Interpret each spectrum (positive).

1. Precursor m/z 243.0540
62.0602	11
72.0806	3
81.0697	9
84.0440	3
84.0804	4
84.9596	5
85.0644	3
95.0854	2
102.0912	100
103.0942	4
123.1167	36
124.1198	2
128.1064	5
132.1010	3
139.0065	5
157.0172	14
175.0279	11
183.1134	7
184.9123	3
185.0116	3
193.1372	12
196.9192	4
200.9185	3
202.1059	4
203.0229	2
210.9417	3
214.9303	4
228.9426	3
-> Fragments with one fitting formula: 81.0697 C6H9+, 62.0602 C2H8NO+.

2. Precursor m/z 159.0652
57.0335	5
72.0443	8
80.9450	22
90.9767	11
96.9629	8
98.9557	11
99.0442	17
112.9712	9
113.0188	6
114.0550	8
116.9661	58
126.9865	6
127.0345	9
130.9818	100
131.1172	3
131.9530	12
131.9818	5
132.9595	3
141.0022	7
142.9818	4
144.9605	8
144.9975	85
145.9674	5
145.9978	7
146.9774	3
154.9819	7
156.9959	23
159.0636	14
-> Best ion formula, uncertain: C7H11O4+. This spectrum alone may not be enough to confirm it.

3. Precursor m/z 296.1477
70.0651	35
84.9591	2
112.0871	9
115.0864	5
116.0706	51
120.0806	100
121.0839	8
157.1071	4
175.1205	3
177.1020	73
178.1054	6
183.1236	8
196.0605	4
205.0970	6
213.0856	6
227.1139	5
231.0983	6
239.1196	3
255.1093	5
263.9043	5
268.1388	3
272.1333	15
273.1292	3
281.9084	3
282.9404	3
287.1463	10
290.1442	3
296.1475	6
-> Fragments with one fitting formula: 120.0806 C8H10N+, 116.0706 C5H10NO2+, 115.0864 C5H11N2O+, 112.0871 C5H10N3+, 70.0651 C4H8N+.

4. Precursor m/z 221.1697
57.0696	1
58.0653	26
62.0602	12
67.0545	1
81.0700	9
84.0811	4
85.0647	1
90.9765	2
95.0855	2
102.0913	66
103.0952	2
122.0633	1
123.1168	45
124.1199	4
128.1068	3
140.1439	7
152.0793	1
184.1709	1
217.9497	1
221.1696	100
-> Fragments with one fitting formula: 102.0913 C5H12NO+, 62.0602 C2H8NO+, 58.0653 C3H8N+.

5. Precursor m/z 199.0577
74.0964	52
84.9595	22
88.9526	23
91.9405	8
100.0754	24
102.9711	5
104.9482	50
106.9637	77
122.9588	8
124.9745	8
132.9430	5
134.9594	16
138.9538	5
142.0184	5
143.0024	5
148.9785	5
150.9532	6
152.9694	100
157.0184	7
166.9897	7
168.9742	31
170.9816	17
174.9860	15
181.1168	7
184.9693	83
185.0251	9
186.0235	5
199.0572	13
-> No annotation.

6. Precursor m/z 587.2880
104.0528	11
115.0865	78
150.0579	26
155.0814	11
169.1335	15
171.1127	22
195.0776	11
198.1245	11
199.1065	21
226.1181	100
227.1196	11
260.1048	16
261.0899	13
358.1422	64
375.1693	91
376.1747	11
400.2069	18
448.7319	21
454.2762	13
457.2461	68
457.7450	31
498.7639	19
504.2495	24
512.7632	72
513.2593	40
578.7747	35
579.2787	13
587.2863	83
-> Fragments with one fitting formula: 171.1127 C8H15N2O2+, 169.1335 C9H17N2O+, 155.0814 C7H11N2O2+, 115.0865 C5H11N2O+.

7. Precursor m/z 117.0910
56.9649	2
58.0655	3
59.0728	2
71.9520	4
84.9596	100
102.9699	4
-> Best ion formula, uncertain: C6H13O2+. Much of the strong signal is not assigned to this ion.

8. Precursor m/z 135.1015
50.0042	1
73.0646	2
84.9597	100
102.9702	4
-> C6H15O3+; most likely C6H14O3 as [M+H]+. No structure assigned. Much of the strong signal is not assigned to this ion.

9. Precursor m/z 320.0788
84.0442	1	C4H6NO+
84.9593	1
86.0959	2	C5H12N+
158.0438	6	C5H5N5Na+
216.8701	1
306.9044	1
320.0780	100	C11H15N5NaO3S+ precursor
-> [M+Na]+ of C11H15N5O3S; probably 5'-methylthioadenosine, CSCC1OC(n2cnc3c(N)ncnc32)C(O)C1O or a near isomer.
Possible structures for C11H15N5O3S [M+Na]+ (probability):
5'-methylthioadenosine, CSCC1OC(n2cnc3c(N)ncnc32)C(O)C1O (21%)
CSC1C(O)C(CO)OC1n1cnc2c(N)ncnc21 (4%)
other (75%)

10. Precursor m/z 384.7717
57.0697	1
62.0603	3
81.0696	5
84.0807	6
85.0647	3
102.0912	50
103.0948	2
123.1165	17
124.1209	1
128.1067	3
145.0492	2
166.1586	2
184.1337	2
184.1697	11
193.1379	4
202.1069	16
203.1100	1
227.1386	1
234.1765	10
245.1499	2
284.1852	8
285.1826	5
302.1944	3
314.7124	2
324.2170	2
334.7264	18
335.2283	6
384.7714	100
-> Fragments with one fitting formula: 128.1067 C7H14NO+, 123.1165 C9H15+, 102.0912 C5H12NO+, 85.0647 C5H9O+, 84.0807 C5H10N+, 81.0696 C6H9+, 62.0603 C2H8NO+.

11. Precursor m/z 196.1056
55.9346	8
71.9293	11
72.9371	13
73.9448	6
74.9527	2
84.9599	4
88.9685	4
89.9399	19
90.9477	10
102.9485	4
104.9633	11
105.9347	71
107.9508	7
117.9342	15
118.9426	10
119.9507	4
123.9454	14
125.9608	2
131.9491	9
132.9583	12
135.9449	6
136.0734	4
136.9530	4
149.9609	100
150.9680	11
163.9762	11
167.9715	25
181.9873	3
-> Reads as inorganic or metal-containing ion.

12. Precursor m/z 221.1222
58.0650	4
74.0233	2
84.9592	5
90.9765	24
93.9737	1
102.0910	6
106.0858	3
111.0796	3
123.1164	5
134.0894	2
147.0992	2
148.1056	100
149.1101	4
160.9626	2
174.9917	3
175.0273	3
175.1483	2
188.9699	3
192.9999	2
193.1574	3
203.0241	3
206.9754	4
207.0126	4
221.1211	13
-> Not annotated.

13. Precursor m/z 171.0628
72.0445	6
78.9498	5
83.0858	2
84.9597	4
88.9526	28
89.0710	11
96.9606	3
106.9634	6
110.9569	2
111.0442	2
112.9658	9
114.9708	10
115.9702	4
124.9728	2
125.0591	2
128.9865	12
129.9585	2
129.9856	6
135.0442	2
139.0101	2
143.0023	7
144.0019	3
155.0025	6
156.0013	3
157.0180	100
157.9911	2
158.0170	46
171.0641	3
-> Best ion formula, uncertain: C6H12NaO4+. This spectrum alone may not be enough to confirm it. Much of the strong signal is not assigned to this ion.

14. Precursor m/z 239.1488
87.0443	1
89.0597	100	C4H9O2+ (piece *CCOCCO)
107.0708	2
133.0858	52	C6H13O3+ (piece *CCOCCOCCO)
151.0964	5	C6H15O4+ (piece *OCCOCCOCCO)
176.9517	1
177.1118	6	C8H17O4+ (piece *CCOCCOCCOCCO)
194.9612	3
195.1227	3
206.9633	2
224.9706	5
239.1501	15	C10H23O6+ precursor
-> [M+H]+ of C10H22O6, probably pentaethylene glycol, OCCOCCOCCOCCOCCO.
Possible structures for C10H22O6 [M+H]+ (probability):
pentaethylene glycol, OCCOCCOCCOCCOCCO (90%)
other (10%)

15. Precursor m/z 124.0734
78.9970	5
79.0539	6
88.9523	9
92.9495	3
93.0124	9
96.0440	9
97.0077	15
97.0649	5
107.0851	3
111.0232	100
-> Fragments with one fitting formula: 96.0440 C5H6NO+, 79.0539 C6H7+.

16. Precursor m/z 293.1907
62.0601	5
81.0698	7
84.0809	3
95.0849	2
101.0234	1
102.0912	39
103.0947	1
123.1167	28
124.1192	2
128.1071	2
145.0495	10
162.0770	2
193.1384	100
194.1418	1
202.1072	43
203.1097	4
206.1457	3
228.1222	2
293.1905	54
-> Fragments with one fitting formula: 123.1167 C9H15+, 102.0912 C5H12NO+, 81.0698 C6H9+, 62.0601 C2H8NO+.

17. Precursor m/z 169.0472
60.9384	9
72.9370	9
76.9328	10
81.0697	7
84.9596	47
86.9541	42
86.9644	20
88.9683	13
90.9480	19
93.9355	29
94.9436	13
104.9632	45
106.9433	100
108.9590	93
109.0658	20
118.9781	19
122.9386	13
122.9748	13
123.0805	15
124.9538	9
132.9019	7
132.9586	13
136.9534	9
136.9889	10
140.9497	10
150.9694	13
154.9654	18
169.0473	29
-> Reads as inorganic or metal-containing ion.

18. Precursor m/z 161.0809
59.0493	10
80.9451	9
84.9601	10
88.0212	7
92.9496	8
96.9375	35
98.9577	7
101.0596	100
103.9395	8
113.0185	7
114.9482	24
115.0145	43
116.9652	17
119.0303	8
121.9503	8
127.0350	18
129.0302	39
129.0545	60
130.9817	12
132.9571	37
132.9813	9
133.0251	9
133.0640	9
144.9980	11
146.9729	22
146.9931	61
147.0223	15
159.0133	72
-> C7H13O4+; most likely C7H12O4 as [M+H]+. No structure assigned. Much of the strong signal is not assigned to this ion.

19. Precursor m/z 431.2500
72.0807	26	C4H10N+
84.0446	7	C4H6NO+
86.0962	54	C5H12N+
90.0549	16	C3H8NO2+
102.0545	4	C4H8NO2+
155.0809	7	C7H11N2O2+
183.0771	3
185.1643	74	C10H21N2O+
186.1679	3
201.0865	100	C8H13N2O4+
201.1226	7	C9H17N2O3+
202.0896	4
213.1590	43	C11H21N2O2+
214.1620	2
219.0969	35	C8H15N2O5+
229.1193	7
318.1681	5
328.1461	2
342.2061	9
415.9369	3
416.0553	3
431.2531	4	C19H35N4O7+ precursor
-> [M+H]+ of C19H34N4O7; a weak lead is CCC(C)C(N)C(=O)NC(C(=O)NC(C)C(=O)NC(CCC(=O)O)C(=O)O)C(C)C or something close to it.
